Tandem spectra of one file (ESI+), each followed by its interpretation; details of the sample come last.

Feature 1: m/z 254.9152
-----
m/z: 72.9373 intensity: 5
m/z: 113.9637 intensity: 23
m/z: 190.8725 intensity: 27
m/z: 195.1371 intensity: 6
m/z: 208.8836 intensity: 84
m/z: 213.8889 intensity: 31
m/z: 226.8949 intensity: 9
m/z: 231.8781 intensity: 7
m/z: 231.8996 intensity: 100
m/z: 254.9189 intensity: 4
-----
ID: Likely inorganic or metal-containing ion. Retention time: 7.8 min.

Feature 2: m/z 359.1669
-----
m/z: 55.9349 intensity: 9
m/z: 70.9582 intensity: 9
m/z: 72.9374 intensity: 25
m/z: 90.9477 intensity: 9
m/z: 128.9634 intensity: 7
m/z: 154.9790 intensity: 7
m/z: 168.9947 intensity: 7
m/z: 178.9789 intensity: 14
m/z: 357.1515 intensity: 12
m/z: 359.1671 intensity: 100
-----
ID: Reads as iron adduct ion (FeC17H34NOCl+). Retention time: 7.8 min.

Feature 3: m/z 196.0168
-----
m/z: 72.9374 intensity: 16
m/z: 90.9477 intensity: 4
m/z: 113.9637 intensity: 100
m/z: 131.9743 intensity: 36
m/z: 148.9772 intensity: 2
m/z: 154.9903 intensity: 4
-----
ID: Likely inorganic or metal-containing ion. Retention time: 7.9 min.

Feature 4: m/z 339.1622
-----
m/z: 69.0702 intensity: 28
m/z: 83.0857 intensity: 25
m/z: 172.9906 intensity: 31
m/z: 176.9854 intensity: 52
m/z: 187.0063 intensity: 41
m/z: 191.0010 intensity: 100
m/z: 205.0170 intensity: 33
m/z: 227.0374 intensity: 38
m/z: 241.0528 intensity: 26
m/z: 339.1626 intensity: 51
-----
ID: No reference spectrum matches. Formula: undetermined. Low-mass fragments fit 83.0857 C6H11+, 69.0702 C5H9+. Retention time: 7.9 min.

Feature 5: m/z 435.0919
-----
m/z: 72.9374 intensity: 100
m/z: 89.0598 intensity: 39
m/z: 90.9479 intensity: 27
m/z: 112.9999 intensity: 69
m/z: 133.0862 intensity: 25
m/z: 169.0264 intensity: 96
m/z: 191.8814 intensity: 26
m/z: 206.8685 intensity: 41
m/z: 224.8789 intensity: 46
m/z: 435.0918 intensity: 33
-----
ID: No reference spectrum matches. Formula: undetermined. Low-mass fragments fit 133.0862 C6H13O3+, 89.0598 C4H9O2+. Often a marker: 133.0862 (polyethylene glycol unit), 89.0598 (polyethylene glycol unit); isomers are possible. Retention time: 7.9 min.

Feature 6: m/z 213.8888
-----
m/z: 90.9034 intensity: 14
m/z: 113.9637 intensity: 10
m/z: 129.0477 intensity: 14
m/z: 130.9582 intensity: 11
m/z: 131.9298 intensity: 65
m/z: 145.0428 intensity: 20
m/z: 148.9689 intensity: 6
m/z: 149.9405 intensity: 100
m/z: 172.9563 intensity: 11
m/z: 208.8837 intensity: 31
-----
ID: Likely inorganic or metal-containing ion. Retention time: 7.9 min.

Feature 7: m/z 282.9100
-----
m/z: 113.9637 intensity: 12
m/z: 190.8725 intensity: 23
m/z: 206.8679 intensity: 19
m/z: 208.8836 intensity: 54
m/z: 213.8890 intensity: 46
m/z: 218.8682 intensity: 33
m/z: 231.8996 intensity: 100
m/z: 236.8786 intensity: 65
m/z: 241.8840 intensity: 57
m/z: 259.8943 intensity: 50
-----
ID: Likely inorganic or metal-containing ion. Retention time: 8.0 min.

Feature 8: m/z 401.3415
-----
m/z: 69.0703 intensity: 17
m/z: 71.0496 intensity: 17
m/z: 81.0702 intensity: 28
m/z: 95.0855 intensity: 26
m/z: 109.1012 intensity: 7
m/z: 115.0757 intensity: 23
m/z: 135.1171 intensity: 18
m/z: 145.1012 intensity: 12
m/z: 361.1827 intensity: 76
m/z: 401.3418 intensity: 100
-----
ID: Best ion formula, uncertain: C27H45O2+. Retention time: 8.1 min.
Ranked candidates for C27H44O2 [M+H]+: alfacalcidol, C=C1C(=CC=C2CCCC3(C)C2CCC3C(C)CCCC(C)C)CC(O)CC1O (0.16) | 7-Oxocholesterol, CC(C)CCCC(C)C1CCC2C3C(=O)C=C4CC(O)CCC4(C)C3CCC12C (0.12) | CC(=CO)C(=O)CCC(C)C1CCC2C3CCC4CCCCC4(C)C3CCC12C (0.09) | CC(C)C(=O)CC1OC2CC3C4CCC5CCCCC5(C)C4CCC3(C)C2C1C (0.08) | CC(C)CCCC(C)C1CCC2C3CCC4CC(=O)C(=O)CC4(C)C3CCC12C (0.07) | something else (0.48)
Annotated peaks: 69.0703: C5H9+ | 71.0496: C4H7O+ | 81.0702: C6H9+ | 95.0855: C7H11+ | 109.1012: C8H13+ | 115.0757: C6H11O2+ | 135.1171: C10H15+ | 145.1012: C11H13+ | 401.3418: C27H45O2+ precursor

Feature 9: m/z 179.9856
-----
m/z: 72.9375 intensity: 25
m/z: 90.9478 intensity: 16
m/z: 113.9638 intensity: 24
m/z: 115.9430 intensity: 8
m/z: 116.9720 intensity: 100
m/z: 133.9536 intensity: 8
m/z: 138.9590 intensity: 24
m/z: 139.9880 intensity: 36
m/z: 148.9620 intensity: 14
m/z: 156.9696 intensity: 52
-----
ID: Reads as iron adduct ion (FeC5H6N3O+). Retention time: 8.1 min.

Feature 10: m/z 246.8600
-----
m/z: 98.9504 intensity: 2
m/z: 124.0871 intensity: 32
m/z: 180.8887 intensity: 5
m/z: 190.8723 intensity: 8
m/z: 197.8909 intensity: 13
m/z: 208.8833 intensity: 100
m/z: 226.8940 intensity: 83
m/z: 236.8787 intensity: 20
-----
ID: Likely inorganic or metal-containing ion. Retention time: 8.1 min.

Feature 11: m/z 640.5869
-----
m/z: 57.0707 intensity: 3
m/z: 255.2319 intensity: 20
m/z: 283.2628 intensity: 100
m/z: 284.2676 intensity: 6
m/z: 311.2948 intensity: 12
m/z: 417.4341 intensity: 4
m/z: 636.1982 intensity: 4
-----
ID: Best ion formula, uncertain: C39H78NO5+. Retention time: 8.1 min.
Annotated peaks: 255.2319: C16H31O2+ | 283.2628: C18H35O2+ | 311.2948: C20H39O2+

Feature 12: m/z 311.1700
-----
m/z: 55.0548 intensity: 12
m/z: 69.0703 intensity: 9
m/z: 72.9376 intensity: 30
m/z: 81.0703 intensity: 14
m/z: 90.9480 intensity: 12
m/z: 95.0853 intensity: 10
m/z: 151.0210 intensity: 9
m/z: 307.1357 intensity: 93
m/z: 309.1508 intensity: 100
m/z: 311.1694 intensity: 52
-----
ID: Best ion formula, uncertain: C13H27O8+. This spectrum alone may not be enough to confirm it. Much of the strong signal is not assigned to this ion. Retention time: 8.2 min.

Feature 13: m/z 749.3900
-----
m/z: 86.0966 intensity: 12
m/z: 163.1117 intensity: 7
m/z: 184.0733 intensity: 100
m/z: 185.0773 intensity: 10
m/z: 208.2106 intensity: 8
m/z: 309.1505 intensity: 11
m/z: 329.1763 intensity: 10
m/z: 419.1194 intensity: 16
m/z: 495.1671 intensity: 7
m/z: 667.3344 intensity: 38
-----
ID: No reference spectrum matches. Formula: undetermined. Low-mass fragments fit 163.1117 C11H15O+, 86.0966 C5H12N+. Retention time: 8.2 min.

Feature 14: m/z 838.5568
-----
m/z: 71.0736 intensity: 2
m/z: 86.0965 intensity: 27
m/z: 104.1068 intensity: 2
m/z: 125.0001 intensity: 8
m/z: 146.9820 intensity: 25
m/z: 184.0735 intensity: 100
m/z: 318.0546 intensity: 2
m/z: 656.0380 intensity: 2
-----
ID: The ion is C46H81NO10P+. Class: Glycerophospholipids. A better scan would help confirm this. Retention time: 8.2 min.
Annotated peaks: 86.0965: C5H12N+ | 125.0001: C2H6O4P+ | 184.0735: C5H15NO4P+

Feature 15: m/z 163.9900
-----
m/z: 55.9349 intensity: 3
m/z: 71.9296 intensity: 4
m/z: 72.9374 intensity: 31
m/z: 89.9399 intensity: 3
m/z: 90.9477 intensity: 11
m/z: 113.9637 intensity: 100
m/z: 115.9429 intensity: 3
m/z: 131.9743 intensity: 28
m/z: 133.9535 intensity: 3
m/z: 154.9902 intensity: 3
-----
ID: Likely inorganic or metal-containing ion. Retention time: 8.3 min.

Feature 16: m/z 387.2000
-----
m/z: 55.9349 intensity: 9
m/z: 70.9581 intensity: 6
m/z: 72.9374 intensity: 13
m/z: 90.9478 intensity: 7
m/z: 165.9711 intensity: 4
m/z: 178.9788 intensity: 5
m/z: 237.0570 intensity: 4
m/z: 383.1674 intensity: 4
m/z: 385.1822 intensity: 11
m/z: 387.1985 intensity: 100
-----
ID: Reads as iron adduct ion (FeC17H37N3OS+). Retention time: 8.3 min.

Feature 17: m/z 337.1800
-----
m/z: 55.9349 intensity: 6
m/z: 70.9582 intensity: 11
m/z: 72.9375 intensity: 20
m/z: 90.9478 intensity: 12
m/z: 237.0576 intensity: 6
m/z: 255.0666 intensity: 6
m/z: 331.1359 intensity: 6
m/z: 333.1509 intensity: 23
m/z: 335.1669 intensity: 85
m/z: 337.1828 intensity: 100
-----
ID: Reads as iron adduct ion (FeC18H33O2+). Retention time: 8.3 min.

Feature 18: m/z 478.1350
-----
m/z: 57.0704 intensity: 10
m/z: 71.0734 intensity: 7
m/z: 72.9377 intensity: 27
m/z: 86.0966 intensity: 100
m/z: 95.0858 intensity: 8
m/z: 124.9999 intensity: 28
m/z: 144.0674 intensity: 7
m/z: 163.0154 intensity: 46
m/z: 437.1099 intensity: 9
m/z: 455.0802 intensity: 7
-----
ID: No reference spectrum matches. Formula: undetermined. Low-mass fragments fit 95.0858 C7H11+, 86.0966 C5H12N+, 57.0704 C4H9+. Often a marker: 86.0966 (leucine or isoleucine immonium); isomers are possible. Retention time: 8.4 min.

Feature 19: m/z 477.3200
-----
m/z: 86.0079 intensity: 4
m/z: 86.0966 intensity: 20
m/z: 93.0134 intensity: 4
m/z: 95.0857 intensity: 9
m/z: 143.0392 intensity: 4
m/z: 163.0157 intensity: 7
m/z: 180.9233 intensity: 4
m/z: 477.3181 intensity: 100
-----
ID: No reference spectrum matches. Formula: undetermined. Low-mass fragments fit 95.0857 C7H11+, 86.0966 C5H12N+. Often a marker: 86.0966 (leucine or isoleucine immonium); isomers are possible. Retention time: 8.4 min.

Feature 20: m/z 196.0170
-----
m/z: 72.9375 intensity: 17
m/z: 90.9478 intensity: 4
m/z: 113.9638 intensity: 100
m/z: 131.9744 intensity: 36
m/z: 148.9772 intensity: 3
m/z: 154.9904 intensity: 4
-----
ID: Likely inorganic or metal-containing ion. Retention time: 8.4 min.

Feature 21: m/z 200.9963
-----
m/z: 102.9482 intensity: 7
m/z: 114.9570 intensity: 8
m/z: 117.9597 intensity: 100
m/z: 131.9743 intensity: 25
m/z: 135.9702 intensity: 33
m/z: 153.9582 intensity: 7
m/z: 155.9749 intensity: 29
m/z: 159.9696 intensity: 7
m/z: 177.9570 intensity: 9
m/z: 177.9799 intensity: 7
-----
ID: Likely inorganic or metal-containing ion. Retention time: 8.5 min.

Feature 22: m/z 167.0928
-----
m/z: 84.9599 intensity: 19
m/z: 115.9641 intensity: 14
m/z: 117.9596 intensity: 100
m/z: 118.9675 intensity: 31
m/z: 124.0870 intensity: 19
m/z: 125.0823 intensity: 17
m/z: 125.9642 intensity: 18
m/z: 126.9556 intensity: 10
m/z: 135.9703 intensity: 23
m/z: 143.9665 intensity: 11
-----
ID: Best ion formula, uncertain: C7H11N4O+. This spectrum alone may not be enough to confirm it. Much of the strong signal is not assigned to this ion. Retention time: 8.6 min.

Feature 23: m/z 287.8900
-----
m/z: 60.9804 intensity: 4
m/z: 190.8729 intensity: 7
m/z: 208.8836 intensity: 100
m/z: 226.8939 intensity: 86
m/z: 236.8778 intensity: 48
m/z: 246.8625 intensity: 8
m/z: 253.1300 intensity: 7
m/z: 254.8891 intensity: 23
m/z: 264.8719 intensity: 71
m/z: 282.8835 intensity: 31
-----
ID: Likely inorganic or metal-containing ion. Retention time: 8.6 min.

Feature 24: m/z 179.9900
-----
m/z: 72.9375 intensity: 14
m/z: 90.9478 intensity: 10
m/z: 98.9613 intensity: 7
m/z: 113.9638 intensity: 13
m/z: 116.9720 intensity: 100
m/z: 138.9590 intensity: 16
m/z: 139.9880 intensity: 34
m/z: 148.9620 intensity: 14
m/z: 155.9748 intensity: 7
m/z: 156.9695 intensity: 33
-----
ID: Likely inorganic or metal-containing ion. Retention time: 8.6 min.

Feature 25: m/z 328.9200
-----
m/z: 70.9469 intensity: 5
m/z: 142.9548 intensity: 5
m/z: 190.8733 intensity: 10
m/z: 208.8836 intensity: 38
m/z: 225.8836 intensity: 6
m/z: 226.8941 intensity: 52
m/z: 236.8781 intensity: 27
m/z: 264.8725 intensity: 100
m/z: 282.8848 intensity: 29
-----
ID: Likely inorganic or metal-containing ion. Retention time: 8.6 min.

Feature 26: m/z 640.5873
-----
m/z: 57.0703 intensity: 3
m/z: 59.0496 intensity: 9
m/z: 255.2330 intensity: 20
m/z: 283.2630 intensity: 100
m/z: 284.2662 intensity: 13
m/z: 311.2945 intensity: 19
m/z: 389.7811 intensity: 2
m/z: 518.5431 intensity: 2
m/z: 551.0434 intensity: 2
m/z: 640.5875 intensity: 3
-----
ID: Best ion formula, uncertain: C39H78NO5+. Retention time: 8.6 min.
Annotated peaks: 59.0496: C3H7O+ | 283.2630: C18H35O2+ | 311.2945: C20H39O2+ | 640.5875: C39H78NO5+ precursor

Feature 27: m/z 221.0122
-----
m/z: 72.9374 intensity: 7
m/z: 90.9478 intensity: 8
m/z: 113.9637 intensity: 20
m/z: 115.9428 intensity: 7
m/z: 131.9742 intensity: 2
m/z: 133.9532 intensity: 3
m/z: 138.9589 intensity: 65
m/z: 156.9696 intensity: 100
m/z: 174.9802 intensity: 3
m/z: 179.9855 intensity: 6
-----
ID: Likely inorganic or metal-containing ion. Retention time: 8.7 min.

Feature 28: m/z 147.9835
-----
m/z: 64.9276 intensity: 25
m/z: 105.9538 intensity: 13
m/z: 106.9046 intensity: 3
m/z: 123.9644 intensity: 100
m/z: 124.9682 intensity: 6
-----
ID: Likely inorganic or metal-containing ion. Retention time: 8.7 min.

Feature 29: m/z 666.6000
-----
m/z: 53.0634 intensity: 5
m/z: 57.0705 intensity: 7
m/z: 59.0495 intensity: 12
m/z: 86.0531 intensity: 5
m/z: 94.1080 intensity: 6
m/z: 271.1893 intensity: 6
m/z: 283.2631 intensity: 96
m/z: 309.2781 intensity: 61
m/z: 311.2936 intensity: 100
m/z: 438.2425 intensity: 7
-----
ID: Best ion formula, uncertain: C41H80NO5+. Retention time: 8.7 min.
Annotated peaks: 57.0705: C4H9+ | 59.0495: C3H7O+ | 283.2631: C18H35O2+ | 309.2781: C20H37O2+ | 311.2936: C20H39O2+

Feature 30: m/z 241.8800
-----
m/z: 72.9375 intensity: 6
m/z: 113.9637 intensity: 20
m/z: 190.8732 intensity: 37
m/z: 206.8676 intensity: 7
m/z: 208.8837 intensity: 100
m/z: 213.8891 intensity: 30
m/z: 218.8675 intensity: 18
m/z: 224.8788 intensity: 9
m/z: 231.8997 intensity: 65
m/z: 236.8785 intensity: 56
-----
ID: Likely inorganic or metal-containing ion. Retention time: 8.7 min.

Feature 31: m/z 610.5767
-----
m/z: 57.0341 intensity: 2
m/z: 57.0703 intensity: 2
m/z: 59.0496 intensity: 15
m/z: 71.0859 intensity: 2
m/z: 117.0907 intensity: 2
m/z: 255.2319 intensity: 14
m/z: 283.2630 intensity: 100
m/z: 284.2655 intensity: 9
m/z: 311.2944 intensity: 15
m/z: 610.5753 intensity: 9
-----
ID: The ion is C38H76NO4+. Retention time: 8.8 min.
Ranked candidates for C38H76NO4 [M]+: bis(2-hexadecanoyloxyethyl)-dimethylazanium, CCCCCCCCCCCCCCCC(=O)OCC[N+](C)(C)CCOC(=O)CCCCCCCCCCCCCCC (0.30) | something else (0.70)
Annotated peaks: 59.0496: C3H7O+ | 255.2319: C16H31O2+ | 283.2630: C18H35O2+ | 311.2944: C20H39O2+ | 610.5753: C38H76NO4+ precursor

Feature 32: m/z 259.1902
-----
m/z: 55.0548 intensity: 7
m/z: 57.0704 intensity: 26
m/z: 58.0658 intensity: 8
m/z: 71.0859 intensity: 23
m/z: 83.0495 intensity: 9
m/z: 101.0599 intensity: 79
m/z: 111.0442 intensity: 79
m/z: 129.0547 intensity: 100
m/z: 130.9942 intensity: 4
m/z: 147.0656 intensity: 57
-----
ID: Likely Mono(2-ethylhexyl) adipate, CCCCC(CC)COC(=O)CCCCC(=O)O or a close isomer (C14H26O4, [M+H]+). Retention time: 9.0 min.
Ranked candidates for C14H26O4 [M+H]+: Mono(2-ethylhexyl) adipate, CCCCC(CC)COC(=O)CCCCC(=O)O (0.40) | Diisobutyl adipate, CC(C)COC(=O)CCCCC(=O)OCC(C)C (0.04) | something else (0.56)
Annotated peaks: 55.0548: C4H7+ | 57.0704: C4H9+ | 71.0859: C5H11+ | 83.0495: C5H7O+ | 101.0599: C5H9O2+ | 111.0442: C6H7O2+ | 129.0547: C6H9O3+ | 147.0656: C6H11O4+

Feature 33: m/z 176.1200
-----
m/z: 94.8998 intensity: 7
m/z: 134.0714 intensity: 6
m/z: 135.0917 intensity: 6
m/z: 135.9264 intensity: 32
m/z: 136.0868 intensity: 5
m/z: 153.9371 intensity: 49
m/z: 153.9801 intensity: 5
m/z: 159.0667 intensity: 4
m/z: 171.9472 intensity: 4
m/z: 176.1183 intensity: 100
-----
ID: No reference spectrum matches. Formula: undetermined. Low-mass fragments fit 136.0868 C7H10N3+, 135.0917 C8H11N2+, 134.0714 C7H8N3+. Retention time: 9.1 min.

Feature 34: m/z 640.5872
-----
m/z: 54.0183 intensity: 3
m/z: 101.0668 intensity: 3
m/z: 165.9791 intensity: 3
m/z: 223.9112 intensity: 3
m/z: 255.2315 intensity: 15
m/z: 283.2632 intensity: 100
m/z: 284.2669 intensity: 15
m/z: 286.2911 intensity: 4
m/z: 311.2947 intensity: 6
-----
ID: Best ion formula, uncertain: C39H78NO5+. Retention time: 9.2 min.
Annotated peaks: 255.2315: C16H31O2+ | 283.2632: C18H35O2+ | 311.2947: C20H39O2+

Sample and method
Sample origin: Mus musculus
Instrument: Q Exactive
Study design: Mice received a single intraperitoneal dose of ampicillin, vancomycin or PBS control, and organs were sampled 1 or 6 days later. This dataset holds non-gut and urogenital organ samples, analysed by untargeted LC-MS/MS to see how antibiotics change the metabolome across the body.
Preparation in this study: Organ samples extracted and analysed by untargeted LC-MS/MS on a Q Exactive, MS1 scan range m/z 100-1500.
Material: lung
Sex: female
Project: ABX 3D Mouse Plates 22-28
Keywords: 3DMouse
